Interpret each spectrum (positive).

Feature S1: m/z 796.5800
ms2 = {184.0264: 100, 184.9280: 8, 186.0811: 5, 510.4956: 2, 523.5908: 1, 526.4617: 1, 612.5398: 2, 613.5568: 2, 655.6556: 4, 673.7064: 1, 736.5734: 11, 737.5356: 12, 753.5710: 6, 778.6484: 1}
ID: Best ion formula, uncertain: C45H83NO8P+. A better scan would help confirm this. Some main peaks are unassigned, so the spectrum may be mixed. RT 40.9 min.

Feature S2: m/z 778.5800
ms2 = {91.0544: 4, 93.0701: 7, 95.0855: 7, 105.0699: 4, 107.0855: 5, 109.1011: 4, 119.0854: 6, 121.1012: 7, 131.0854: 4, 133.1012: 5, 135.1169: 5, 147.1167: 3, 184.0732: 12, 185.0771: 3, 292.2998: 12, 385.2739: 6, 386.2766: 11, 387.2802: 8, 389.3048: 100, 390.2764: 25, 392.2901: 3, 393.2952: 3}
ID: Fragments with one fitting formula: 121.1012 C9H13+, 119.0854 C9H11+, 107.0855 C8H11+, 95.0855 C7H11+, 93.0701 C7H9+. RT 47.3 min.

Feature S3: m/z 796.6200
ms2 = {183.9943: 100, 185.0131: 4, 264.2992: 6, 459.2224: 7, 523.4805: 13, 537.4783: 6, 551.5722: 7, 613.5353: (5, "C44H69O+"), 614.6073: 3, 615.6296: 13, 616.6453: 15, 633.6467: 5, 634.6528: 8, 655.6098: 43, 672.6945: 4, 736.5897: 7, 737.5706: (88, "C43H80NO6P+•"), 738.6592: 3, 753.6069: 4, 763.5701: 3, 778.5670: 4, 779.5355: 5}
ID: Best ion formula, uncertain: C46H87NO7P+. Confidence 0.56. RT 57.6 min.

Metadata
Species: Homo sapiens
Acquired on: LTQ Orbitrap Velos
Preparation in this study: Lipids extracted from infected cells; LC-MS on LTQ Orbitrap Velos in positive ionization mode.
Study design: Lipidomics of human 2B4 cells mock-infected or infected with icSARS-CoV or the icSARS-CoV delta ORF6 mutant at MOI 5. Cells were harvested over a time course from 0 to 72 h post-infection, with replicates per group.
Sample: material: cells; time: 48 h post-infection; dose: MOI 5; method: lipidomics, positive ionization, LTQ Orbitrap Velos; strain: 2B4; treatment: icSARS-CoV infection
Dataset: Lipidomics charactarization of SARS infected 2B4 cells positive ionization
